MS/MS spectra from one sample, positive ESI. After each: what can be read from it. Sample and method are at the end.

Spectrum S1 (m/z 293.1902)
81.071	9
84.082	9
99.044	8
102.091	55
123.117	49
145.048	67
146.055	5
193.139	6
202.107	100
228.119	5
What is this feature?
Fragments with one fitting formula: 123.117 C9H15+, 84.082 C5H10N+. Formula: undetermined. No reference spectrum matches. Retention time: 3.1 min.

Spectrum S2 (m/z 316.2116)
99.044	10	C5H7O2+
105.035	7
115.039	30	C5H7O3+
123.116	7	C9H15+
144.064	6	C6H10NO3+
159.064	41	C7H11O4+
176.090	12
216.122	100	C10H18NO4+
217.126	17
316.211	15	C16H30NO5+ (precursor)
What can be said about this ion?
[M+H]+ of C16H29NO5; best candidate, uncertain: COC(=O)CCC(=O)OCCN1C(C)(C)CC(O)CC1(C)C. Confidence 0.64. Retention time: 1.5 min.
Candidates for C16H29NO5 [M+H]+, with the chance of each: COC(=O)CCC(=O)OCCN1C(C)(C)CC(O)CC1(C)C, p=0.64; C=C(CC(=O)OC)OOCCN1C(C)(C)CC(O)CC1(C)C, p=0.06; COC(=O)CCC(=O)OCCN1C(C)(C)CCC(O)C1(C)C, p=0.03; something else, p=0.27

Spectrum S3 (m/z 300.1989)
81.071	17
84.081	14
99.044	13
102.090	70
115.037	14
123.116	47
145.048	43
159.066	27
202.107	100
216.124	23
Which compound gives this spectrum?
Likely magnesium adduct ion: MgC12H31NO4Na+. Confidence 0.56. Retention time: 3.5 min.

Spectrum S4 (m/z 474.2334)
99.045	7	C5H7O2+
102.091	5	C5H12NO+
115.038	7	C5H7O3+
123.116	20	C9H15+
203.053	24	C8H11O6+
216.120	17
260.112	100	C11H18NO6+
261.117	10
286.128	6	C13H20NO6+
474.239	11
Which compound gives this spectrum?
Tentative composition C22H36NO10+. Confidence 0.70. Retention time: 3.6 min.

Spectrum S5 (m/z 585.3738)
84.082	5
102.092	33	C5H12NO+
123.115	8
202.107	27	C9H16NO4+
284.184	10	C15H26NO4+
385.273	16
402.213	9	C19H32NO8+
558.021	7
585.375	100	C30H53N2O9+ (precursor)
What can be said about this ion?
C30H53N2O9+; most likely C30H52N2O9 as [M+H]+. No structure assigned. Confidence 0.71. Retention time: 3.1 min.

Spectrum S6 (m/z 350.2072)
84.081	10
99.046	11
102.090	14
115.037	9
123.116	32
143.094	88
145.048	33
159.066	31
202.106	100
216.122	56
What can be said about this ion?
Fragments with one fitting formula: 123.116 C9H15+, 84.081 C5H10N+. Tentative formulas, best first: C18H28N3O4+ (score 0.36, explains 79%). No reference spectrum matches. Retention time: 3.7 min.

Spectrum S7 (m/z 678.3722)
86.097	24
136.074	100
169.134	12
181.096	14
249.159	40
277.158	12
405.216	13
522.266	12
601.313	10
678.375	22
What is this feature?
Fragments with one fitting formula: 169.134 C9H17N2O+, 86.097 C5H12N+. Commonly read as 86.097 (leucine or isoleucine immonium), though other structures fit. Formula: undetermined. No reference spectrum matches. Retention time: 4.9 min.

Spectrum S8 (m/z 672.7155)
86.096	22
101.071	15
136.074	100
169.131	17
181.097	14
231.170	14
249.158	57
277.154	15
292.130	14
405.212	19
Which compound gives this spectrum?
Fragments with one fitting formula: 101.071 C4H9N2O+, 86.096 C5H12N+. Commonly read as 86.096 (leucine or isoleucine immonium), though other structures fit. Formula: undetermined. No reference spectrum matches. Retention time: 4.9 min.

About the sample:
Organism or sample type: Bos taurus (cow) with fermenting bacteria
Mass spectrometer: maXis
Brand: Horizon
Material: organic milk
Extract: ethanol-water (9:1)
Method: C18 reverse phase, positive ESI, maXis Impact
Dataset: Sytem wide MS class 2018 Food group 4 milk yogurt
Tags: yogurt, milk, food, GFOP
Repository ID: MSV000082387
